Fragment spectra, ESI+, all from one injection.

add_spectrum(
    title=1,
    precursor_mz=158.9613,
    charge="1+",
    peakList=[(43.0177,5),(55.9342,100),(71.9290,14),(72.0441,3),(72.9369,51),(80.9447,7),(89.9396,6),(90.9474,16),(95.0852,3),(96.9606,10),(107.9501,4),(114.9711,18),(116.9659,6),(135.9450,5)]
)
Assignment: Reads as inorganic or metal-containing ion. Estimated probability 0.80. Retention 2.1 min. CE 35.

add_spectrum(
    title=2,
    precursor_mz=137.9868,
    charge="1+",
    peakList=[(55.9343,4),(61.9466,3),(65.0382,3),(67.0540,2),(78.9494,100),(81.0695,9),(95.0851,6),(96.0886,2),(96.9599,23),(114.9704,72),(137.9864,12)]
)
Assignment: Formula: undetermined. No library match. Retention 2.1 min. CE 35.

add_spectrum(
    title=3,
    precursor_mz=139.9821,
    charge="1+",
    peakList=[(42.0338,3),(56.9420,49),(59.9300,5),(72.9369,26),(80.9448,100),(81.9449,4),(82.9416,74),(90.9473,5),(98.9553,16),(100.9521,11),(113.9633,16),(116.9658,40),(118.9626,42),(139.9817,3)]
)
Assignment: Reads as inorganic or metal-containing ion. Estimated probability 0.80. Retention 2.1 min. CE 35.

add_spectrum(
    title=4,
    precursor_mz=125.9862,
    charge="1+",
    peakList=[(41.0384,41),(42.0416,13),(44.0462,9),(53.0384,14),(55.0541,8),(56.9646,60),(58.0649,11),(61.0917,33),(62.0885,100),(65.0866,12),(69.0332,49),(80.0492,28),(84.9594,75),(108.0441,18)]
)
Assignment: Formula: undetermined. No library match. The spectrum may be mixed. Retention 2.1 min. CE 35.

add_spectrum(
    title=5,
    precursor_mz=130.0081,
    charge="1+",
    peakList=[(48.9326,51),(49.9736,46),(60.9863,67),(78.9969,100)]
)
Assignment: Reads as inorganic or metal-containing ion. Estimated probability 0.65. Retention 2.1 min. CE 35.

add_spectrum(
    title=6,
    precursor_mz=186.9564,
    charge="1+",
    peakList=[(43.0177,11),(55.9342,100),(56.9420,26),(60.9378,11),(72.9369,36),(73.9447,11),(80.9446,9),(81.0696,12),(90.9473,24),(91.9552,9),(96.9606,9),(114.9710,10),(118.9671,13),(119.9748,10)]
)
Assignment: Reads as inorganic or metal-containing ion. Estimated probability 0.80. Retention 2.1 min. CE 35.

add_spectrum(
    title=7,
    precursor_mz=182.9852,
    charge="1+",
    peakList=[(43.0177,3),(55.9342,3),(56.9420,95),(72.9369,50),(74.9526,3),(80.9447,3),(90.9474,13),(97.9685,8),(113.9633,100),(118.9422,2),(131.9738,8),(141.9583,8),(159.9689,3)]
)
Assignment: Reads as inorganic or metal-containing ion. Estimated probability 0.80. Retention 2.1 min. CE 35.

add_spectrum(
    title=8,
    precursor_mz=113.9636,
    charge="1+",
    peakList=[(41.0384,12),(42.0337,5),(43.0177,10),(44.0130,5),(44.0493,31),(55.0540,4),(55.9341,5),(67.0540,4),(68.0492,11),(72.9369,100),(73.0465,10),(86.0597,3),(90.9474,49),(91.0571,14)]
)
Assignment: Formula: undetermined. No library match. Retention 2.1 min. CE 35.

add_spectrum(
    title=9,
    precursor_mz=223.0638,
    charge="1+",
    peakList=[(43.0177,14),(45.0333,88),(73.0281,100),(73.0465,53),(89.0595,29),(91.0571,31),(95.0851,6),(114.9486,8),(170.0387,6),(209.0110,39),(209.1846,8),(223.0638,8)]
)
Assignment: By mass alone: 95.0851 C7H11+, 89.0595 C4H9O2+, 73.0281 C3H5O2+, 45.0333 C2H5O+, 43.0177 C2H3O+. Commonly read as 89.0595 (polyethylene glycol unit), though other structures fit. Formula: undetermined. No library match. Retention 2.1 min. CE 35.

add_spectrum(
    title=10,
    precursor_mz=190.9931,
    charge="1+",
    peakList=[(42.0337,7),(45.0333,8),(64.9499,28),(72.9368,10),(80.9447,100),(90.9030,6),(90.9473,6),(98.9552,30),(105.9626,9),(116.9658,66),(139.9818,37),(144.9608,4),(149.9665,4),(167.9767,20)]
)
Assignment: Reads as inorganic or metal-containing ion. Estimated probability 0.80. Retention 2.1 min. CE 35.

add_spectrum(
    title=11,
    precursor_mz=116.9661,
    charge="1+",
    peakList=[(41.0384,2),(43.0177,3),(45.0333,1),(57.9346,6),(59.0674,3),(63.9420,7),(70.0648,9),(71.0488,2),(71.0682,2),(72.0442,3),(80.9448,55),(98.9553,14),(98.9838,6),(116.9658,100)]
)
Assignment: Reads as inorganic or metal-containing ion. Estimated probability 0.80. Retention 2.1 min. CE 35.

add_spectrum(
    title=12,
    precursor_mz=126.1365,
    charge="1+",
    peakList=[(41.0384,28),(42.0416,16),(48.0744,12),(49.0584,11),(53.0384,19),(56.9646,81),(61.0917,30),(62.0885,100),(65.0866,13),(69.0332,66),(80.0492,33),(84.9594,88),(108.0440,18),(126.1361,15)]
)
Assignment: Formula: undetermined. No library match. Retention 2.1 min. CE 35.

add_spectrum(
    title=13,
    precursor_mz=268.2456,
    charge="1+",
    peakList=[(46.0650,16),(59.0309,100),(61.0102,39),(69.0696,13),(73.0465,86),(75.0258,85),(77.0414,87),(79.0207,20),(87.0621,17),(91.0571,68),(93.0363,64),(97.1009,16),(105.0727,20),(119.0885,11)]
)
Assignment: By mass alone: 46.0650 C2H8N+. Formula: undetermined. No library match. Retention 2.1 min. CE 35.

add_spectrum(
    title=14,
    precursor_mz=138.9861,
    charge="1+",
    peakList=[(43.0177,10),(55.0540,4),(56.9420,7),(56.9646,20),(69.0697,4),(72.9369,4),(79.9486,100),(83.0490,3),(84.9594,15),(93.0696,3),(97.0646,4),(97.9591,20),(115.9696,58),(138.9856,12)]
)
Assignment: Reads as inorganic or metal-containing ion. Estimated probability 0.80. Retention 2.1 min. CE 35.

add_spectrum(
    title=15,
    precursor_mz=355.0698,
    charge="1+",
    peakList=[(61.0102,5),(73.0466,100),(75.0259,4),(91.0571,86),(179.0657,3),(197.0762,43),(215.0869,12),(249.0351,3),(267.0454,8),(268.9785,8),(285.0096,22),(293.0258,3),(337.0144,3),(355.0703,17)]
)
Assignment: Reads as siloxane background ion. Estimated probability 0.95. Retention 2.1 min. CE 35.

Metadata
Organism or sample type: Homo sapiens
Mass spectrometer: Thermo Orbitrap Fusion Lumos Tribrid
Study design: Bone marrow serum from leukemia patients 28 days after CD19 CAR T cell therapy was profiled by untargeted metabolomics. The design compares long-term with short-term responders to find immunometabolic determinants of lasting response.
Material: bone marrow serum
Method: reversed-phase positive
Treatment: CD19 CAR T cell therapy
Clinical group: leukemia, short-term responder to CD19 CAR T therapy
Time: day 28 after CAR T infusion
Study: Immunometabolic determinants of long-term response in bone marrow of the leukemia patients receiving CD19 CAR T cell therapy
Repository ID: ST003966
